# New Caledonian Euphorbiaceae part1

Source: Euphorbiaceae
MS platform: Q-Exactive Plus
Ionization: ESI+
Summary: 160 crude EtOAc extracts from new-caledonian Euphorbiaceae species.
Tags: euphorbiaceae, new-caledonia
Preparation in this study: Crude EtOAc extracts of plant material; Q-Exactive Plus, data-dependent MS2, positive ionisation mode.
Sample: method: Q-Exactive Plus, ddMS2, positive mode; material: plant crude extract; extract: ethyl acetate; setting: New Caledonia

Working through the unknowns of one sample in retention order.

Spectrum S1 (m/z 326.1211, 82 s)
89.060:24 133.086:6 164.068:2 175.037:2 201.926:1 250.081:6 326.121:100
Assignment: Small ions: 89.060 C4H9O2+. Commonly read as 89.060 (polyethylene glycol unit), though other structures fit.

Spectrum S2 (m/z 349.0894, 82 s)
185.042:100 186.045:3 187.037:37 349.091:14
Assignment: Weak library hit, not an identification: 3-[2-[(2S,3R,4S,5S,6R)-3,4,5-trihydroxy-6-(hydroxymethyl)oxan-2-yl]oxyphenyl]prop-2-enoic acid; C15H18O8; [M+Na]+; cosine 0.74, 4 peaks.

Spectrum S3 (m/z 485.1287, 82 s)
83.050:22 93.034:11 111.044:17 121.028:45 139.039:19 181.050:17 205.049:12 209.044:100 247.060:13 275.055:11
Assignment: Small ions: 139.039 C7H7O3+, 111.044 C6H7O2+, 93.034 C6H5O+, 83.050 C5H7O+.

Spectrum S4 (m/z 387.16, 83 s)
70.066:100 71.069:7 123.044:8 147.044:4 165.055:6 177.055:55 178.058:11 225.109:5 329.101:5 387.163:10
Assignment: Small ions: 123.044 C7H7O2+, 70.066 C4H8N+. Commonly read as 70.066 (proline immonium), though other structures fit.

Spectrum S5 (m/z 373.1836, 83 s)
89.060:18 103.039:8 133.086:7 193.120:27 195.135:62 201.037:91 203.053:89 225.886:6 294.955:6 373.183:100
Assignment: Small ions: 103.039 C4H7O3+, 89.060 C4H9O2+. Commonly read as 89.060 (polyethylene glycol unit), though other structures fit.

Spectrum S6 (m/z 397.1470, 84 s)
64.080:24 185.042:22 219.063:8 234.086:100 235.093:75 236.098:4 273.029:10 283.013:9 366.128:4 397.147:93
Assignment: No confident match or formula.

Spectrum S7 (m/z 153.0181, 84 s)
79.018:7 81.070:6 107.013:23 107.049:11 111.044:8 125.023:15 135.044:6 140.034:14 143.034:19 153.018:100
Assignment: Small ions: 125.023 C6H5O3+, 79.018 C5H3O+.

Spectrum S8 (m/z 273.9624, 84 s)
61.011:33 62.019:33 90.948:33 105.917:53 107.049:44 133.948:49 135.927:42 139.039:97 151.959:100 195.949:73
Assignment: Reads as inorganic or metal-containing ion.

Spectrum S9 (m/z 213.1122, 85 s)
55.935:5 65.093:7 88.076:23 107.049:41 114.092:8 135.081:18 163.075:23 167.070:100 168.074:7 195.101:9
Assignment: Small ions: 135.081 C9H11O+, 107.049 C7H7O+, 88.076 C4H10NO+.

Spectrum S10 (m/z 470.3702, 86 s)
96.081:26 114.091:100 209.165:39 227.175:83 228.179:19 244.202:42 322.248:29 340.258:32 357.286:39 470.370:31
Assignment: Small ions: 114.091 C6H12NO+, 96.081 C6H10N+.

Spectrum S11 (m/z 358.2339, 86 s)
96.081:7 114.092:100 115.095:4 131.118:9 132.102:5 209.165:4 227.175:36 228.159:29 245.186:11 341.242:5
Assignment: Small ions: 131.118 C6H15N2O+, 114.092 C6H12NO+, 96.081 C6H10N+.

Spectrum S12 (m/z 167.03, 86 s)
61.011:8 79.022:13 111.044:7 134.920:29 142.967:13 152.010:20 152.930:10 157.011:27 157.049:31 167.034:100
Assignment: Small ions: 111.044 C6H7O2+.

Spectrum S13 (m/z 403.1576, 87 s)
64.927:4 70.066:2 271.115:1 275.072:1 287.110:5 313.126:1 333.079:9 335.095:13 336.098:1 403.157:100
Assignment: Small ions: 70.066 C4H8N+. Commonly read as 70.066 (proline immonium), though other structures fit.

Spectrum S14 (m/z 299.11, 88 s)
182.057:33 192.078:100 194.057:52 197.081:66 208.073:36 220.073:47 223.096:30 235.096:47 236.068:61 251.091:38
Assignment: No confident match or formula.

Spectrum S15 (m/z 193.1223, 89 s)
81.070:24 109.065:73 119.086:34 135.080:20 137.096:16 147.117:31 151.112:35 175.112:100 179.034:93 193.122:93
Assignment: Small ions: 151.112 C10H15O+, 137.096 C9H13O+, 135.080 C9H11O+, 119.086 C9H11+, 109.065 C7H9O+, 81.070 C6H9+.

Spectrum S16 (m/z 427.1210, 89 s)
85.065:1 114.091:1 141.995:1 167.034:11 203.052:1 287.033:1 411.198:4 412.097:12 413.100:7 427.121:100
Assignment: Small ions: 114.091 C6H12NO+, 85.065 C5H9O+.

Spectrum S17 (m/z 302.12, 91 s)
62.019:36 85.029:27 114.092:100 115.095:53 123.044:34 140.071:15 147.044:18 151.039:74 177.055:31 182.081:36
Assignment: Small ions: 140.071 C7H10NO2+, 123.044 C7H7O2+, 114.092 C6H12NO+, 85.029 C4H5O2+.

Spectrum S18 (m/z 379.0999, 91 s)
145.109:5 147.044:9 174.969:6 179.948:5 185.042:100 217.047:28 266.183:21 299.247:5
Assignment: Unassigned.

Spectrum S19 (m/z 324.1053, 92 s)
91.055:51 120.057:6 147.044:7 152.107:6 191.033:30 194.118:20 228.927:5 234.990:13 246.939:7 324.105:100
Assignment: Small ions: 152.107 C9H14NO+, 91.055 C7H7+. Commonly read as 91.055 (benzyl or tropylium), though other structures fit.

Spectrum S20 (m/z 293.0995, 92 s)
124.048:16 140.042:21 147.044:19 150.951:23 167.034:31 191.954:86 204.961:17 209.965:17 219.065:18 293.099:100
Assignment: No confident match or formula.

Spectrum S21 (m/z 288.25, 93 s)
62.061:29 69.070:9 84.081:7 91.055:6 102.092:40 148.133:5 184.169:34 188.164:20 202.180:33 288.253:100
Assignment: Small ions: 84.081 C5H10N+, 69.070 C5H9+, 62.061 C2H8NO+. Commonly read as 84.081 (lysine or pipecolate immonium), though other structures fit.

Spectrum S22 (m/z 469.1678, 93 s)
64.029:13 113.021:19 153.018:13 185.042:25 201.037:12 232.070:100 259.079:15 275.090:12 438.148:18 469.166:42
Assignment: Unknown.

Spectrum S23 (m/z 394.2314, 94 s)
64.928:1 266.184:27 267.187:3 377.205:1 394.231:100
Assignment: No confident match or formula.

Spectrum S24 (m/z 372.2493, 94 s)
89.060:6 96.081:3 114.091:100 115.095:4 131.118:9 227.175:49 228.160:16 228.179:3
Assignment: Small ions: 131.118 C6H15N2O+, 114.091 C6H12NO+, 89.060 C4H9O2+.

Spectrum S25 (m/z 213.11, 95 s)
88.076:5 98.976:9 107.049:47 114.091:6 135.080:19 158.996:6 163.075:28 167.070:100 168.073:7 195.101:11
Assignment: Small ions: 88.076 C4H10NO+.

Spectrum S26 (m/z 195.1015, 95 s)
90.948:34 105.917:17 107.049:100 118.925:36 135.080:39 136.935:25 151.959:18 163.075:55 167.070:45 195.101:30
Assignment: Small ions: 135.080 C9H11O+, 107.049 C7H7O+.

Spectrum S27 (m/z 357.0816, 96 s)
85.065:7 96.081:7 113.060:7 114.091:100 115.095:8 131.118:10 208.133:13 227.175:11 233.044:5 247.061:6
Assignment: Small ions: 131.118 C6H15N2O+, 114.091 C6H12NO+, 113.060 C6H9O2+, 96.081 C6H10N+, 85.065 C5H9O+.

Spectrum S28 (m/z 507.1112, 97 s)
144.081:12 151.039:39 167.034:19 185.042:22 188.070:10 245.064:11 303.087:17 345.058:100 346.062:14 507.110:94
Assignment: Small ions: 144.081 C10H10N+.

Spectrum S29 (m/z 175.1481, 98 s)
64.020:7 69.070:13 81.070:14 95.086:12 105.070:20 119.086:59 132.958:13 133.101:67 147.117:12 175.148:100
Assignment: Small ions: 119.086 C9H11+, 105.070 C8H9+, 95.086 C7H11+, 81.070 C6H9+, 69.070 C5H9+.

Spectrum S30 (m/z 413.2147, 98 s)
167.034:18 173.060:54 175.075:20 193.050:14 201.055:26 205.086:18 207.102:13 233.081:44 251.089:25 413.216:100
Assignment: Unassigned.

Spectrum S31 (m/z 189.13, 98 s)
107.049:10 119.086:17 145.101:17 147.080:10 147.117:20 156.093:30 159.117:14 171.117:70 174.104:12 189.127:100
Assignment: Not annotated.

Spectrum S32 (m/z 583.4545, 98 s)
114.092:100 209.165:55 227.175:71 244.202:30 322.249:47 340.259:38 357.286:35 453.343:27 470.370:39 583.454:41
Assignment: Small ions: 114.092 C6H12NO+.

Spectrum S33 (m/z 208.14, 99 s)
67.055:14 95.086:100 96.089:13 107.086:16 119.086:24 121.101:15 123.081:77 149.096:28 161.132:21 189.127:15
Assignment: No annotation.

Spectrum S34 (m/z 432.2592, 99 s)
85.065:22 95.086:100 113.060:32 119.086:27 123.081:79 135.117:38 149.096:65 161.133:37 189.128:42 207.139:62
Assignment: Small ions: 161.133 C12H17+, 149.096 C10H13O+, 123.081 C8H11O+, 119.086 C9H11+, 113.060 C6H9O2+, 95.086 C7H11+, 85.065 C5H9O+.
